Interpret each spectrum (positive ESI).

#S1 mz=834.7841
- tall [30-100%]: 535.505 [C35H67O3+] 537.521 [C35H69O3+] 561.519 834.783 [precursor]
- medium [5-30%]: 563.535 [C37H71O3+] 575.499 577.515 [C37H69O4+] 817.761 [C53H101O5+]
- short [0-5%]: 313.271 339.288 589.553 [C39H73O3+]
ID: Ion formula C53H104NO5+; adduct and structure open. RT 650 s.

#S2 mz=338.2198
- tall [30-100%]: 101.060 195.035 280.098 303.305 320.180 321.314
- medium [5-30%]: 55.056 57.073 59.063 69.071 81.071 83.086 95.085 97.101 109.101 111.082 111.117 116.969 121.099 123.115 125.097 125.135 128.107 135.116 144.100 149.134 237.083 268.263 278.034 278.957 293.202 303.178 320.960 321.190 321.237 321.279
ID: Low-mass fragments fit 149.134 C11H17+, 111.117 C8H15+, 97.101 C7H13+, 83.086 C6H11+, 55.056 C4H7+. No formula scored well. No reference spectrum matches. RT 784 s.

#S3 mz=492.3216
- tall [30-100%]: 307.108 [C16H20O4P+] 363.170 [C20H28O4P+] 419.233 [C24H36O4P+] 475.293
- medium [5-30%]: 195.032 251.044 457.342 492.323 [precursor]
- short [0-5%]: 407.232 432.196
ID: Ion C28H47NO4P+, likely [M+NH4]+ of C28H43O4P; structure open. RT 550 s.
Chance of each structure for C28H43O4P [M+NH4]+: bis(2,4-ditert-butylphenyl) hydrogen phosphate, CC(C)(C)c1ccc(OP(=O)(O)Oc2ccc(C(C)(C)C)cc2C(C)(C)C)c(C(C)(C)C)c1 (0.43); something else (0.57)

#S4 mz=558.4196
- tall [30-100%]: 541.394 [C27H57O10+] 558.421 [precursor]
- medium [5-30%]: 117.091 [C6H13O2+] 175.133 [C9H19O3+] 364.210 523.467
- short [0-5%]: 59.052 195.032 217.015 233.175 [C12H25O4+] 291.216 [C15H31O5+] 313.276 388.205 450.949 475.017
ID: Likely PPG (9), CC(O)COC(C)COC(C)COC(C)COC(C)COC(C)COC(C)COC(C)COC(C)CO or a close isomer (C27H56O10, [M+NH4]+). RT 890 s.
Chance of each structure for C27H56O10 [M+NH4]+: PPG (9), CC(O)COC(C)COC(C)COC(C)COC(C)COC(C)COC(C)COC(C)COC(C)CO (0.32); something else (0.68)

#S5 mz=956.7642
- tall [30-100%]: 956.767 [precursor]
- medium [5-30%]: 635.508 762.604 [C49H80NO5+] 850.705 [C58H92NO3+] 874.696 [C56H92NO6+] 938.820 939.737 [C62H99O6+] 950.726
- short [0-5%]: 131.088 182.184 195.037 264.277 299.260 597.502 [C43H65O+] 603.528 604.519 610.576 [C38H76NO4+] 610.604 611.497 611.523 623.485 [C44H63O2+] 623.507 647.510 653.514 [C42H69O5+] 659.507 [C44H67O4+] 671.475 780.560 849.672 874.663 903.605 921.774 924.740 [C61H98NO5+] 938.896 939.679 939.780 939.806
ID: Ion formula probably C62H102NO6+. RT 598 s.

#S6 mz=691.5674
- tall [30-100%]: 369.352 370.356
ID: Candidate ion formulas, none certain: C38H80N2O6P+, score 0.13. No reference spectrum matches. RT 640 s.

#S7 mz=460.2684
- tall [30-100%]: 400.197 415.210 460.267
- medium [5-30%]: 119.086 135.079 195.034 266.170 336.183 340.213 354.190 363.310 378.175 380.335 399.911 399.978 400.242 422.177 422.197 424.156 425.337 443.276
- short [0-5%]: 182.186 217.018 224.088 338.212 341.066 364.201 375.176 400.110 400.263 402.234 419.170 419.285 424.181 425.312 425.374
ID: Losses from the precursor: C2H7N to 415.210. Low-mass fragments fit 119.086 C9H11+. No formula scored well. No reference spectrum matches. RT 711 s.

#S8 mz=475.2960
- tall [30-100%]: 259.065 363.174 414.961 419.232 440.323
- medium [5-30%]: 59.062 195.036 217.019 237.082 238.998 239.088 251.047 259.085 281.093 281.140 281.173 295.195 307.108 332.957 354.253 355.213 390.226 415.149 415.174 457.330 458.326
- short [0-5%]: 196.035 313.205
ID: Ion formula probably C28H44O4P+. RT 837 s.

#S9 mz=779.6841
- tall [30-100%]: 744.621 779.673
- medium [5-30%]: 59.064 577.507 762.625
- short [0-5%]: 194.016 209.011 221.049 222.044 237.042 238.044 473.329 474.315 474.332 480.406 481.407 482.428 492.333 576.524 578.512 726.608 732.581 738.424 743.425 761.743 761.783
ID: Ion formula probably C47H91N2O6+. This ion alone may not settle the call. RT 577 s.

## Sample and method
Organism or sample type: Homo sapiens
Clinical group: stopped therapy within 6 months due to arthralgia
Material: serum
Time: baseline
Treatment: before aromatase inhibitor therapy
Method: positive mode
Project: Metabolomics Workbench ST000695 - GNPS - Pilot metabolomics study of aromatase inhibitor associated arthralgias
